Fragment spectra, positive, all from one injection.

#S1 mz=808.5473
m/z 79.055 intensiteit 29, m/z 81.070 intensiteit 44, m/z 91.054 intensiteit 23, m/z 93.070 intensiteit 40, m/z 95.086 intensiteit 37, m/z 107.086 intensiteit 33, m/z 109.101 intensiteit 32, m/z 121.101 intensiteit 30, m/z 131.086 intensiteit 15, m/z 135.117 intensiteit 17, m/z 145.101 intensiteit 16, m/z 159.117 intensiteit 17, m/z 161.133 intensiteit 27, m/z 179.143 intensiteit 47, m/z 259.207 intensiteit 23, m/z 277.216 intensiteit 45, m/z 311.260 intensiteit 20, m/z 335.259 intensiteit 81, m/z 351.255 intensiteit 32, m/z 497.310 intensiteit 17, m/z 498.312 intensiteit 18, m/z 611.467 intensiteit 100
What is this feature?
Fragments with one fitting formula: 161.133 C12H17+, 159.117 C12H15+, 145.101 C11H13+, 135.117 C10H15+, 131.086 C10H11+, 121.101 C9H13+, 109.101 C8H13+, 107.086 C8H11+, 95.086 C7H11+, 93.070 C7H9+, 91.054 C7H7+, 81.070 C6H9+, 79.055 C6H7+. Commonly read as 91.054 (benzyl or tropylium), though other structures fit. tR 8.5 min.

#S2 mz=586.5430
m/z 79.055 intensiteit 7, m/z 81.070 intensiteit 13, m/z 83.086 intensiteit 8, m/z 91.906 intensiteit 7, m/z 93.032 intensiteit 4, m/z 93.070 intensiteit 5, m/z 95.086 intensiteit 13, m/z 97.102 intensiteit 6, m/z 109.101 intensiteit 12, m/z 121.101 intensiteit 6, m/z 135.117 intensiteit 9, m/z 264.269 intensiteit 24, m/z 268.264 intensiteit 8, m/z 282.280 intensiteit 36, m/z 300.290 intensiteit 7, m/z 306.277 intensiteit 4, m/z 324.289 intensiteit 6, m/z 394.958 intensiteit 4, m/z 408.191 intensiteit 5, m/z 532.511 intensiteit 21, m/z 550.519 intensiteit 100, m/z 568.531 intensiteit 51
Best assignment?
Probably Cer 35:0;O4, C35H71NO5, as [M+H]+. (p = 0.89). tR 8.6 min.
Assigned peaks: m/z 568.531 C35H70NO4+ (H2O lost); m/z 550.519 C35H68NO3+ (2 H2O lost); m/z 532.511 C35H66NO2+ (3 H2O lost); m/z 300.290 C18H38NO2+; m/z 282.280 C18H36NO+; m/z 268.264 C17H34NO+; m/z 264.269 C18H34N+; m/z 135.117 C10H15+; m/z 121.101 C9H13+; m/z 109.101 C8H13+; m/z 97.102 C7H13+; m/z 95.086 C7H11+; m/z 93.070 C7H9+; m/z 83.086 C6H11+; m/z 81.070 C6H9+; m/z 79.055 C6H7+

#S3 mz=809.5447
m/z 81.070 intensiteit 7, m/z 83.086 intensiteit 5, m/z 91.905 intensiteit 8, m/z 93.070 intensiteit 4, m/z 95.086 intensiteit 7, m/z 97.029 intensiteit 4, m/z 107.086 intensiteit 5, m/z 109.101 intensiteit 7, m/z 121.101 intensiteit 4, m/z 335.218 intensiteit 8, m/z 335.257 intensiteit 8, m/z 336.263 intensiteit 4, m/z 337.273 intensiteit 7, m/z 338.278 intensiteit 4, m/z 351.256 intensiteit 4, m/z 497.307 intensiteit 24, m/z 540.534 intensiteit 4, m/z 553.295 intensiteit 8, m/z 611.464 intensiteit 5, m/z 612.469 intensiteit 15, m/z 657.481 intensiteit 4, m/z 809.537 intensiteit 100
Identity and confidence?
Fragments with one fitting formula: 121.101 C9H13+, 109.101 C8H13+, 107.086 C8H11+, 97.029 C5H5O2+, 95.086 C7H11+, 93.070 C7H9+, 83.086 C6H11+, 81.070 C6H9+. tR 8.6 min.

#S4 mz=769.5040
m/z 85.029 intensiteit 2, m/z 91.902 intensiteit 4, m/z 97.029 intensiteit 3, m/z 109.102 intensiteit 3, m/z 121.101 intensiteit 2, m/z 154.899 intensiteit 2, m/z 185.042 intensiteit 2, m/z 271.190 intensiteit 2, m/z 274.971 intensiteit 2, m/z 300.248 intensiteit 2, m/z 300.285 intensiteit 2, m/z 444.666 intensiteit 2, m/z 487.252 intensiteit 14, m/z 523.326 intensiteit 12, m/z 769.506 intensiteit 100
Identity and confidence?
Fragments with one fitting formula: 121.101 C9H13+, 109.102 C8H13+, 97.029 C5H5O2+, 85.029 C4H5O2+. tR 8.7 min.

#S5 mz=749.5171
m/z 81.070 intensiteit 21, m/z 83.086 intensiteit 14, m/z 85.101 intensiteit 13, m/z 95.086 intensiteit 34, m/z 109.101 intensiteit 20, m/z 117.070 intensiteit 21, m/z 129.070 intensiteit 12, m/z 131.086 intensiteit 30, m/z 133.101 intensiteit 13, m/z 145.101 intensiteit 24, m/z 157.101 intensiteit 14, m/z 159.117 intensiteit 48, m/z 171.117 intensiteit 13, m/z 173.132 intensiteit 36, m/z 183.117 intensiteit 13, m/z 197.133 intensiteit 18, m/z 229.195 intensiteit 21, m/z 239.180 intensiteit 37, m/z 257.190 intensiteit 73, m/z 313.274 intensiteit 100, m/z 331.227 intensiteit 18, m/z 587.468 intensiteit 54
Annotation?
Fragments with one fitting formula: 173.132 C13H17+, 171.117 C13H15+, 159.117 C12H15+, 157.101 C12H13+, 145.101 C11H13+, 133.101 C10H13+, 131.086 C10H11+, 129.070 C10H9+, 117.070 C9H9+, 109.101 C8H13+, 95.086 C7H11+, 85.101 C6H13+, 83.086 C6H11+, 81.070 C6H9+. Ranked ion formulas (unconfirmed): C38H73N2O12+ 0.35. tR 8.7 min.

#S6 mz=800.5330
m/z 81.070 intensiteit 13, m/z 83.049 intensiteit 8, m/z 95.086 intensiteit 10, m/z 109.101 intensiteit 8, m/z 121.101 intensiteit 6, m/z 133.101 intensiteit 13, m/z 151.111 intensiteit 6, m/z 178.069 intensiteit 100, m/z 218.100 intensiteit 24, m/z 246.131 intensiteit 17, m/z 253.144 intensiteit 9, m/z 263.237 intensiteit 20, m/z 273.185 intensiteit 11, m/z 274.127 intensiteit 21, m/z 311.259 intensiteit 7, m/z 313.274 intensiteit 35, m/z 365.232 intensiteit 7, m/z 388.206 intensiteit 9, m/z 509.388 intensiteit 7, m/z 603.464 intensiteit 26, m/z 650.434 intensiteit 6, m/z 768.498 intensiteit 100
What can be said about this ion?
Fragments with one fitting formula: 133.101 C10H13+, 121.101 C9H13+, 109.101 C8H13+, 95.086 C7H11+, 83.049 C5H7O+, 81.070 C6H9+. tR 8.7 min.

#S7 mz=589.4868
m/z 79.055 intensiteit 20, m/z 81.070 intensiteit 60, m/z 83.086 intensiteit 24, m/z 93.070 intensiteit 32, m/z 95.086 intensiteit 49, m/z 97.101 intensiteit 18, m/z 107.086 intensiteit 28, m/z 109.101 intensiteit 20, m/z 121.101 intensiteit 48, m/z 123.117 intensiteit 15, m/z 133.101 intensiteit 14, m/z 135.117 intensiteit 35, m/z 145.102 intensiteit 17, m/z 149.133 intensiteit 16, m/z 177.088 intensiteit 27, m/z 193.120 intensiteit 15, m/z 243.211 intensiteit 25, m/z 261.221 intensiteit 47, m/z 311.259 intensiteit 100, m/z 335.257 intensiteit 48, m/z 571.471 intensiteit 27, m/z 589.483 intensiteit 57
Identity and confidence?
Fragments with one fitting formula: 149.133 C11H17+, 145.102 C11H13+, 135.117 C10H15+, 133.101 C10H13+, 123.117 C9H15+, 121.101 C9H13+, 109.101 C8H13+, 107.086 C8H11+, 97.101 C7H13+, 95.086 C7H11+, 93.070 C7H9+, 83.086 C6H11+, 81.070 C6H9+, 79.055 C6H7+. Ranked ion formulas (unconfirmed): C34H69O5S+ 0.13. tR 8.7 min.

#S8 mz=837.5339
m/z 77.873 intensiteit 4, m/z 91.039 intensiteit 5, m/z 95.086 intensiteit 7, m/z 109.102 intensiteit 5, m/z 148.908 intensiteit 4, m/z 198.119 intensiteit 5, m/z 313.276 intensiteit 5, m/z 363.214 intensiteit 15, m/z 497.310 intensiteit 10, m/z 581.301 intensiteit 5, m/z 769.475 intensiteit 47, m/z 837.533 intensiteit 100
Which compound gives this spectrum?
Fragments with one fitting formula: 109.102 C8H13+, 95.086 C7H11+, 91.039 C3H7O3+. tR 8.8 min.

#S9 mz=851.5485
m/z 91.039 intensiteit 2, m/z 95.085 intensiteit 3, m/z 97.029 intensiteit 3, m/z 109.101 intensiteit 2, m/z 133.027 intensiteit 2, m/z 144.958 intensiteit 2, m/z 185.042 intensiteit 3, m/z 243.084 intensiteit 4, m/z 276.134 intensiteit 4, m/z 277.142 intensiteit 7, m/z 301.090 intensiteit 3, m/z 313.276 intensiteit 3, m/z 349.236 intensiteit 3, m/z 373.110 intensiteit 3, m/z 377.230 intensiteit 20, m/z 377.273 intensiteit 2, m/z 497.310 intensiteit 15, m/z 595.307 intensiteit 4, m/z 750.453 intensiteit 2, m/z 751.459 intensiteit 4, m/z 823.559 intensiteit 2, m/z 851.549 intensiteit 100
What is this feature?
Fragments with one fitting formula: 109.101 C8H13+, 97.029 C5H5O2+, 95.085 C7H11+, 91.039 C3H7O3+. tR 8.9 min.

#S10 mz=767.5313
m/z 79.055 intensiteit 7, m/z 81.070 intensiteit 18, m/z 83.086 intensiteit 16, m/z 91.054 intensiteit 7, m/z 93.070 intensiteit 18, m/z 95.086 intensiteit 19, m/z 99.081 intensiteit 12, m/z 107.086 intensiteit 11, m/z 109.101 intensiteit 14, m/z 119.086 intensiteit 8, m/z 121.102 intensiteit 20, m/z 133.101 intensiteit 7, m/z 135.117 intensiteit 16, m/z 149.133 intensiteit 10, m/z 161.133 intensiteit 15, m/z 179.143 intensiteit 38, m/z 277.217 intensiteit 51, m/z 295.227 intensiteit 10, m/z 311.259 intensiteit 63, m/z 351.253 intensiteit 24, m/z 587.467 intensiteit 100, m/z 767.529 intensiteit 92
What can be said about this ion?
Losses from the precursor: C6H12O6 to 587.467. Fragments with one fitting formula: 161.133 C12H17+, 149.133 C11H17+, 135.117 C10H15+, 133.101 C10H13+, 121.102 C9H13+, 119.086 C9H11+, 109.101 C8H13+, 107.086 C8H11+, 99.081 C6H11O+, 95.086 C7H11+, 93.070 C7H9+, 91.054 C7H7+, 83.086 C6H11+, 81.070 C6H9+, 79.055 C6H7+. tR 9.0 min.

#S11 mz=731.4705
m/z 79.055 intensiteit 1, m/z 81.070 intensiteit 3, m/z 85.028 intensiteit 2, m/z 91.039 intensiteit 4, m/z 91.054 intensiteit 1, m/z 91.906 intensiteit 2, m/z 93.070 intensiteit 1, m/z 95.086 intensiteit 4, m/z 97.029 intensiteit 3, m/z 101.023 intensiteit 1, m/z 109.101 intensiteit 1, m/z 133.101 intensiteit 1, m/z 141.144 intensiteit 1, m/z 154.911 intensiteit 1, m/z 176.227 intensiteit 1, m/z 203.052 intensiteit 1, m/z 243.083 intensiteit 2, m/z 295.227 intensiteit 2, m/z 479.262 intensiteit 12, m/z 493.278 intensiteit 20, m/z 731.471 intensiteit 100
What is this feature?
Fragments with one fitting formula: 133.101 C10H13+, 109.101 C8H13+, 101.023 C4H5O3+, 97.029 C5H5O2+, 95.086 C7H11+, 93.070 C7H9+, 91.054 C7H7+, 91.039 C3H7O3+, 85.028 C4H5O2+, 81.070 C6H9+, 79.055 C6H7+. Ranked ion formulas (unconfirmed): C40H68NaO10+ 0.14. tR 9.0 min.

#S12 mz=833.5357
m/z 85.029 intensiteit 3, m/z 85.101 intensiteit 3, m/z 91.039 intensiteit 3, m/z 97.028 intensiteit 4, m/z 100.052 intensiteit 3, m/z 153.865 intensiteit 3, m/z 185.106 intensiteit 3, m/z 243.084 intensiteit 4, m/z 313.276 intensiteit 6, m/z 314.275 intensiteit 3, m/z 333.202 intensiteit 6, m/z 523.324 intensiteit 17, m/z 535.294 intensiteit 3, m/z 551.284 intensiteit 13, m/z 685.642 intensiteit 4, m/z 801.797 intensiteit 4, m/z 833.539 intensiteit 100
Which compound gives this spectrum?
Fragments with one fitting formula: 97.028 C5H5O2+, 91.039 C3H7O3+, 85.101 C6H13+, 85.029 C4H5O2+. tR 9.1 min.

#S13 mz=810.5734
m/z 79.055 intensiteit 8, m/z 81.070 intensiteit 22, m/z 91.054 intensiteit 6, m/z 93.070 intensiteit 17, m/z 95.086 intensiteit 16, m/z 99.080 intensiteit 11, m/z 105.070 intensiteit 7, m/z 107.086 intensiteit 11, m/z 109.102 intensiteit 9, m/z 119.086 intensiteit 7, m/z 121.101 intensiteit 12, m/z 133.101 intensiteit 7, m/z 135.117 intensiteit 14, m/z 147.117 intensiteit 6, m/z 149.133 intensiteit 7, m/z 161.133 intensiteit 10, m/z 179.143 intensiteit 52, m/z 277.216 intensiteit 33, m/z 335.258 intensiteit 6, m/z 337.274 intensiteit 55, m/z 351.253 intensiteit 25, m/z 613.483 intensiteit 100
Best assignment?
Fragments with one fitting formula: 161.133 C12H17+, 149.133 C11H17+, 147.117 C11H15+, 135.117 C10H15+, 133.101 C10H13+, 121.101 C9H13+, 119.086 C9H11+, 109.102 C8H13+, 107.086 C8H11+, 105.070 C8H9+, 99.080 C6H11O+, 95.086 C7H11+, 93.070 C7H9+, 91.054 C7H7+, 81.070 C6H9+, 79.055 C6H7+. tR 9.1 min.

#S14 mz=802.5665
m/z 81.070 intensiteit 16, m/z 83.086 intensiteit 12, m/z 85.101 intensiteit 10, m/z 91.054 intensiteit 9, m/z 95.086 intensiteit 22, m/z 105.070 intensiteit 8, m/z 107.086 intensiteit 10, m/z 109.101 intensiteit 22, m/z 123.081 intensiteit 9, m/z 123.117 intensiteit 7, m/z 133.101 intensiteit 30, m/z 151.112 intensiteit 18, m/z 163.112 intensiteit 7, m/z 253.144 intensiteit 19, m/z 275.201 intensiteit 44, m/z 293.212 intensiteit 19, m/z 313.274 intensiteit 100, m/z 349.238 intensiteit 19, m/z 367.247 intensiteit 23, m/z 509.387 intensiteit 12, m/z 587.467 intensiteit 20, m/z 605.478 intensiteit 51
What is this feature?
Fragments with one fitting formula: 163.112 C11H15O+, 151.112 C10H15O+, 133.101 C10H13+, 123.117 C9H15+, 123.081 C8H11O+, 109.101 C8H13+, 107.086 C8H11+, 105.070 C8H9+, 95.086 C7H11+, 91.054 C7H7+, 85.101 C6H13+, 83.086 C6H11+, 81.070 C6H9+. tR 9.1 min.

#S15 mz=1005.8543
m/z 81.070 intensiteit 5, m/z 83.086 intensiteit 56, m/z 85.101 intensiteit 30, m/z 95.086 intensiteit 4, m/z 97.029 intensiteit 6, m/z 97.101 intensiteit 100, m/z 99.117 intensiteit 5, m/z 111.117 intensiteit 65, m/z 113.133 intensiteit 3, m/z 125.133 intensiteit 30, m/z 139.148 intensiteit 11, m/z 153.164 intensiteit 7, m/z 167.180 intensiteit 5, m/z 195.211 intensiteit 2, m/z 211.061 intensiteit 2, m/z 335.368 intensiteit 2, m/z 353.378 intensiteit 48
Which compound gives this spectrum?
C58H117O12+; most likely C29H58O6 as [2M+H]+. No structure assigned. Another ion of the same compound would help confirm this. (p = 0.80). tR 9.2 min.
Assigned peaks: m/z 353.378 C24H49O+; m/z 167.180 C12H23+; m/z 153.164 C11H21+; m/z 139.148 C10H19+; m/z 125.133 C9H17+; m/z 111.117 C8H15+; m/z 99.117 C7H15+; m/z 97.101 C7H13+; m/z 97.029 C5H5O2+; m/z 85.101 C6H13+; m/z 83.086 C6H11+; m/z 81.070 C6H9+

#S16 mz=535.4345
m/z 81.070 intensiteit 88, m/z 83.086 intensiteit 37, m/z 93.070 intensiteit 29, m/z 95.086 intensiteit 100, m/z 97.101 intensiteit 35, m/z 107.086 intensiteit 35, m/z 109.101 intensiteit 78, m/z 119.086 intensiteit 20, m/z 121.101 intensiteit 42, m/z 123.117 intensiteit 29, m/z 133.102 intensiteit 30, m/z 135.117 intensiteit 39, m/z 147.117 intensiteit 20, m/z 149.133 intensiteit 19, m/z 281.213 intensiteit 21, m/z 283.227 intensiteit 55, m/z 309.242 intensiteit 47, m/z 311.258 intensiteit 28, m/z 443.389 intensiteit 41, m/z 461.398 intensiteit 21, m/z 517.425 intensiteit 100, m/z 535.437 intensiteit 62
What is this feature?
Tentative composition C33H59O5+. tR 9.2 min.
Assigned peaks: m/z 535.437 precursor; m/z 517.425 C33H57O4+ (H2O lost); m/z 461.398 C30H53O3+ (C3H6O2 lost); m/z 443.389 C30H51O2+ (C3H8O3 lost); m/z 311.258 C19H35O3+; m/z 309.242 C19H33O3+; m/z 283.227 C17H31O3+; m/z 149.133 C11H17+; m/z 147.117 C11H15+; m/z 135.117 C10H15+; m/z 133.102 C10H13+; m/z 123.117 C9H15+; m/z 121.101 C9H13+; m/z 119.086 C9H11+; m/z 109.101 C8H13+; m/z 107.086 C8H11+; m/z 97.101 C7H13+; m/z 95.086 C7H11+; m/z 93.070 C7H9+; m/z 83.086 C6H11+; m/z 81.070 C6H9+

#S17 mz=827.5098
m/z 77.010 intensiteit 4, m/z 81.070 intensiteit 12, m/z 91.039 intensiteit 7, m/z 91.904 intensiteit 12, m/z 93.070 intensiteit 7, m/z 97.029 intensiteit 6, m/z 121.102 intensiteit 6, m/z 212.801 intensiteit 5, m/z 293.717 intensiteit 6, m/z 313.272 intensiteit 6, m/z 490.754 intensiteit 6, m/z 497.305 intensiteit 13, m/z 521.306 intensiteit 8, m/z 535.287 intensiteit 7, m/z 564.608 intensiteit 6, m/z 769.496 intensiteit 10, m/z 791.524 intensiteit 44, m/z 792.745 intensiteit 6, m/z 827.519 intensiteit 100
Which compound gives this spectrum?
Fragments with one fitting formula: 121.102 C9H13+, 97.029 C5H5O2+, 93.070 C7H9+, 91.039 C3H7O3+, 81.070 C6H9+. tR 9.3 min.

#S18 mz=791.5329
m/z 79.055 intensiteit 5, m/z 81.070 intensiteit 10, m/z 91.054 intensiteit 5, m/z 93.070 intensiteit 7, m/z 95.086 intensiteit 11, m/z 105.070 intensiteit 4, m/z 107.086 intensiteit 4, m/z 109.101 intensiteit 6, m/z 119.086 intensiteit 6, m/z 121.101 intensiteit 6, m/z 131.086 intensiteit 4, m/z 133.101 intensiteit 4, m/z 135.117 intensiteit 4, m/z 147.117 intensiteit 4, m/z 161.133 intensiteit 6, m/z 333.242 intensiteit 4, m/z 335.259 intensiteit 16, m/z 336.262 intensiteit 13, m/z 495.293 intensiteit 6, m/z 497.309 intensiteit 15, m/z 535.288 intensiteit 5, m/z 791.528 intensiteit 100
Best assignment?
Fragments with one fitting formula: 161.133 C12H17+, 147.117 C11H15+, 135.117 C10H15+, 133.101 C10H13+, 131.086 C10H11+, 121.101 C9H13+, 119.086 C9H11+, 109.101 C8H13+, 107.086 C8H11+, 105.070 C8H9+, 95.086 C7H11+, 93.070 C7H9+, 91.054 C7H7+, 81.070 C6H9+, 79.055 C6H7+. Commonly read as 91.054 (benzyl or tropylium), though other structures fit. tR 9.3 min.

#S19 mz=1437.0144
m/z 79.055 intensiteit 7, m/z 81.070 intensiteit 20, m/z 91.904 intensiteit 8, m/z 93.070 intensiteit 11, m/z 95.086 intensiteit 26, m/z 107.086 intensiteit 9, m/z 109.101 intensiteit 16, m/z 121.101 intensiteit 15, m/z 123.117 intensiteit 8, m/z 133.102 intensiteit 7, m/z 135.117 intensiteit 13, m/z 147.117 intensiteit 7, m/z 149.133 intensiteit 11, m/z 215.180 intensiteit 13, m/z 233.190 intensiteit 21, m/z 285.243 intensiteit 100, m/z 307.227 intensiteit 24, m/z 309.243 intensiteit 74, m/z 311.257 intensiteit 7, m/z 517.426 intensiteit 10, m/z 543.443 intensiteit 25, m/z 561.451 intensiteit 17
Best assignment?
Fragments with one fitting formula: 149.133 C11H17+, 147.117 C11H15+, 135.117 C10H15+, 133.102 C10H13+, 123.117 C9H15+, 121.101 C9H13+, 109.101 C8H13+, 107.086 C8H11+, 95.086 C7H11+, 93.070 C7H9+, 81.070 C6H9+, 79.055 C6H7+. tR 9.4 min.

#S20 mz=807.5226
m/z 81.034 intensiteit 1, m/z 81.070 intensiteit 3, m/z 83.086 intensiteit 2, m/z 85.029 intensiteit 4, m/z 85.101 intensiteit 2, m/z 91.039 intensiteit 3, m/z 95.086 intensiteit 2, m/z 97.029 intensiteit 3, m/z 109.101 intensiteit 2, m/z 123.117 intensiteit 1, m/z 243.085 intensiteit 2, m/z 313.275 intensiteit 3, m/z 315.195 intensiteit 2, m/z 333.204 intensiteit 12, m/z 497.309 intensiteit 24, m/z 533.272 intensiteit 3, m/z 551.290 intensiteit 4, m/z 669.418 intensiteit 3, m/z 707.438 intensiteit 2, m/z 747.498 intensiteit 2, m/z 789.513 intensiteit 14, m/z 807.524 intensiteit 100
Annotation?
Tentative composition C43H76NaO12+. (p = 0.69). tR 9.4 min.
Assigned peaks: m/z 807.524 precursor; m/z 789.513 C43H74NaO11+ (H2O lost); m/z 707.438 C37H64NaO11+ (C6H12O lost); m/z 669.418 C34H62NaO11+ (C9H14O lost); m/z 533.272 C27H42NaO9+; m/z 497.309 C25H46NaO8+; m/z 333.204 C18H30NaO4+; m/z 315.195 C20H27O3+; m/z 313.275 C19H37O3+; m/z 243.085 C9H16NaO6+; m/z 123.117 C9H15+; m/z 109.101 C8H13+; m/z 97.029 C5H5O2+; m/z 95.086 C7H11+; m/z 91.039 C3H7O3+; m/z 85.101 C6H13+; m/z 85.029 C4H5O2+; m/z 83.086 C6H11+; m/z 81.070 C6H9+; m/z 81.034 C5H5O+

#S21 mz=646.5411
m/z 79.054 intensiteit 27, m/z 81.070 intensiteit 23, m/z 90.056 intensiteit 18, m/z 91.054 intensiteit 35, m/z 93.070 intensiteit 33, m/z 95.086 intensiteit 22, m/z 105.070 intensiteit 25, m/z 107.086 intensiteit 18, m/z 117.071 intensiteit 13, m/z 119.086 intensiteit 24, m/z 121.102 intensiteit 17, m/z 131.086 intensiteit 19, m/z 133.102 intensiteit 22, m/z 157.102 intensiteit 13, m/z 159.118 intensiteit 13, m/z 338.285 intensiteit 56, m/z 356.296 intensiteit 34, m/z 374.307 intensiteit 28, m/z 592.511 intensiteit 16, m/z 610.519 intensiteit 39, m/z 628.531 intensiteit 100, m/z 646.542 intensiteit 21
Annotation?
A weak lead: Cer 40:5;O4, C40H71NO5, [M+H]+. (p = 0.50). tR 9.4 min.
Assigned peaks: m/z 646.542 precursor; m/z 628.531 C40H70NO4+ (H2O lost); m/z 610.519 C40H68NO3+ (2 H2O lost); m/z 592.511 C40H66NO2+ (3 H2O lost); m/z 374.307 C24H40NO2+; m/z 356.296 C24H38NO+; m/z 338.285 C24H36N+; m/z 159.118 C12H15+; m/z 133.102 C10H13+; m/z 131.086 C10H11+; m/z 121.102 C9H13+; m/z 119.086 C9H11+; m/z 117.071 C9H9+; m/z 107.086 C8H11+; m/z 105.070 C8H9+; m/z 95.086 C7H11+; m/z 93.070 C7H9+; m/z 91.054 C7H7+; m/z 90.056 C3H8NO2+; m/z 81.070 C6H9+; m/z 79.054 C6H7+

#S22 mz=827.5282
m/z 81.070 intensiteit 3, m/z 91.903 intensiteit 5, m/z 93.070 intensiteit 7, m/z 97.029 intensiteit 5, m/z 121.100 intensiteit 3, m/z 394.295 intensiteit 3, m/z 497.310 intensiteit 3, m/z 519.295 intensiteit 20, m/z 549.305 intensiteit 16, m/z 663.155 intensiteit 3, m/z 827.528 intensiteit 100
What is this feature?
Tentative composition C46H76NaO11+. (p = 0.52). tR 9.5 min.
Assigned peaks: m/z 827.528 precursor; m/z 121.100 C9H13+; m/z 97.029 C5H5O2+; m/z 93.070 C7H9+; m/z 81.070 C6H9+

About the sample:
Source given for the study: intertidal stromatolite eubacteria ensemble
MS platform: Q Exactive
Preparation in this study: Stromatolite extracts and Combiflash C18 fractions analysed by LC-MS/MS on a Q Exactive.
Setting: intertidal pool
Dataset: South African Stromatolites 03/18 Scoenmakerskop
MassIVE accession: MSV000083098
